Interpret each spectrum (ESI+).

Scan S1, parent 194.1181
58.0656 [21] (C3H8N+), 60.0449 [6] (C2H6NO+), 89.0598 [33], 91.8916 [6], 93.0699 [9] (C7H9+)
107.0857 [6] (C8H11+), 133.0862 [7], 135.0443 [47] (C8H7O2+), 135.1171 [51] (C10H15+), 194.1180 [100] (precursor)
Annotation?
Tentative composition C11H16NO2+. It comes off at 6.4 min.
Structure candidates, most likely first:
- (3-carboxyphenyl)methyl-trimethylazanium, C[N+](C)(C)Cc1cccc(C(=O)O)c1 as [M]+, p=0.30
- (4-carboxyphenyl)methyl-trimethylazanium, C[N+](C)(C)Cc1ccc(C(=O)O)cc1 as [M]+, p=0.17
- 1,3-Benzodioxolylbutanamine, CCC(N)Cc1ccc2c(c1)OCO2 as [M+H]+, p=0.07
- other, p=0.46

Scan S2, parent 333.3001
57.0704 [40] (C4H9+), 59.0497 [14] (C3H7O+), 71.0858 [36] (C5H11+), 85.1014 [21] (C6H13+), 89.0598 [100]
128.9538 [25], 133.0864 [19], 149.0600 [27], 150.0637 [14], 151.0967 [59] (C6H15O4+)
Which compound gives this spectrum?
Tentatively 2-[2-(2-tridecoxyethoxy)ethoxy]ethanol, CCCCCCCCCCCCCOCCOCCOCCO or a related isomer (C19H40O4, [M+H]+). Class: Organooxygen compounds. It comes off at 6.4 min.
Structure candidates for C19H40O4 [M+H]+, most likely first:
- 2-[2-(2-tridecoxyethoxy)ethoxy]ethanol, CCCCCCCCCCCCCOCCOCCOCCO, p=0.61
- 2-[2-[2-(11-methyldodecoxy)ethoxy]ethoxy]ethanol, CC(C)CCCCCCCCCCOCCOCCOCCO, p=0.04
- other, p=0.35

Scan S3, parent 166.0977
84.9599 [39], 102.9704 [5], 107.0493 [7] (C7H7O+), 120.0811 [26], 124.0873 [100] (C6H10N3+)
125.0712 [11] (C6H9N2O+), 125.0905 [7], 166.0978 [28] (precursor)
Best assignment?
C8H12N3O+; most likely C8H11N3O as [M+H]+. No structure assigned. It comes off at 6.5 min.

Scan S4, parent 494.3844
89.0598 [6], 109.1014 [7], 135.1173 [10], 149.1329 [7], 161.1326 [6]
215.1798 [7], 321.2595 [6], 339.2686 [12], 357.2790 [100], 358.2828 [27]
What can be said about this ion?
C29H52NO5+; most likely C29H48O5 as [M+NH4]+. No structure assigned. Much of the strong signal is not assigned to this ion. It comes off at 6.5 min.

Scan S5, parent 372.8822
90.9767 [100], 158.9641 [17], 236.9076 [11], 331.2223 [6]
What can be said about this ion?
Reads as inorganic or metal-containing ion. It comes off at 6.5 min.

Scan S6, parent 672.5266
87.0442 [14] (C4H7O2+), 89.0598 [100] (C4H9O2+), 90.0633 [9], 91.8926 [6], 133.0862 [64] (C6H13O3+)
177.1124 [20] (C8H17O4+), 311.2950 [19] (C20H39O2+), 440.3646 [6], 459.2816 [7] (C20H43O11+), 509.5531 [5]
Identity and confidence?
C34H74NO11+; most likely C34H70O11 as [M+NH4]+. No structure assigned. Class: Organooxygen compounds. It comes off at 6.5 min.
Structure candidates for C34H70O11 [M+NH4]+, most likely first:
- CCCCCCCCCCCCCCOCCOCCOCCOCCOCCOCCOCCOCCOCCOCCO, p=0.28
- CCCCCCCCCCCCC(C)OCCOCCOCCOCCOCCOCCOCCOCCOCCOCCO (in silico), p=0.05
- other, p=0.67

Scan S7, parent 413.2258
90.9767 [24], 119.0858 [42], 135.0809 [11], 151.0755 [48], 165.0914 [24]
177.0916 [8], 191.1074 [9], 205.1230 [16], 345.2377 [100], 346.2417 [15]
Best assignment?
Fragments with one fitting formula: 165.0914 C10H13O2+, 135.0809 C9H11O+, 119.0858 C9H11+. No formula scored well. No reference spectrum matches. It comes off at 6.5 min.

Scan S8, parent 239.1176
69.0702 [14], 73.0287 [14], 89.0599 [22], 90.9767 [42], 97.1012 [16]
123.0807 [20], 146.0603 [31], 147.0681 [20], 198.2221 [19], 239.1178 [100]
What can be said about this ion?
Tentative composition C15H15N2O+. This spectrum alone may not be enough to confirm it. It comes off at 6.6 min.

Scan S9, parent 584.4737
87.0443 [4] (C4H7O2+), 89.0598 [100] (C4H9O2+), 133.0862 [67] (C6H13O3+), 177.1123 [15] (C8H17O4+), 371.2278 [17] (C16H35O9+)
What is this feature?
Tentatively CCCCCCCCCCCCCCOCCOCCOCCOCCOCCOCCOCCOCCO or a related isomer (C30H62O9, [M+NH4]+). Class: Organooxygen compounds. It comes off at 6.6 min.
Structure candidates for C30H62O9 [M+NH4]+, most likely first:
- CCCCCCCCCCCCCCOCCOCCOCCOCCOCCOCCOCCOCCO, p=0.59
- other, p=0.41

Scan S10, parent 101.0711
59.0608 [100] (C2H7N2+), 60.0448 [8] (C2H6NO+), 74.0967 [5], 101.0711 [7] (precursor)
What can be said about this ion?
C4H9N2O+; most likely C4H8N2O as [M+H]+. No structure assigned. It comes off at 6.6 min.
Structure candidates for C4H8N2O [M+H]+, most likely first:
- N-(1-aminoethenyl)acetamide, C=C(N)NC(C)=O, p=0.19
- N-(methyliminomethyl)acetamide, CN=CNC(C)=O, p=0.07
- other, p=0.74

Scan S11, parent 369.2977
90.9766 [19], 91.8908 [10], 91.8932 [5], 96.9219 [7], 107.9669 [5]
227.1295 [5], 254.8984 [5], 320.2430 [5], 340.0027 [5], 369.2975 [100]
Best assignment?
Tentative composition C20H42NaO4+. This ion alone may not settle the call. It comes off at 6.6 min.

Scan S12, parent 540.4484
89.0598 [100], 133.0862 [66], 177.1124 [15], 327.2015 [30] (C14H31O8+), 328.2054 [5]
Which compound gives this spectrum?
Tentatively CCCCCCCCCCCCCCOCCOCCOCCOCCOCCOCCOCCO or a related isomer (C28H58O8, [M+NH4]+). Class: Organooxygen compounds. It comes off at 6.6 min.
Structure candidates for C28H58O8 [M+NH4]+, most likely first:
- CCCCCCCCCCCCCCOCCOCCOCCOCCOCCOCCOCCO, p=0.60
- other, p=0.40

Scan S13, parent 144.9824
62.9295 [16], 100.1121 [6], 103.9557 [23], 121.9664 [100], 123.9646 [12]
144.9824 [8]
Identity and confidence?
Reads as inorganic or metal-containing ion. It comes off at 6.6 min.

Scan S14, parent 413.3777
64.9779 [9], 90.9767 [30], 119.0857 [100] (C9H11+), 135.0807 [8] (C9H11O+), 149.0963 [59] (C10H13O+)
189.1277 [74] (C13H17O+), 190.1314 [11], 226.9519 [8], 345.2377 [99], 346.2418 [24]
Identity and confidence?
Tentative composition C29H49O+. It comes off at 6.6 min.

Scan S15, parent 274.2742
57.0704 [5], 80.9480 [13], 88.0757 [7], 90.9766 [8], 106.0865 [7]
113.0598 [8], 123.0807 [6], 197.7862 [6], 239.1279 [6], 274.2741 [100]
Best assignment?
Ion formula C16H36NO2+; adduct and structure open. It comes off at 6.6 min.

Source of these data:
Organism or sample type: Homo sapiens
Acquired on: Q Exactive
Study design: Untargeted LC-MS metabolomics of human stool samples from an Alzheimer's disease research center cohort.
Material: stool
Data set: U19 Stanford ADRC Samples
MassIVE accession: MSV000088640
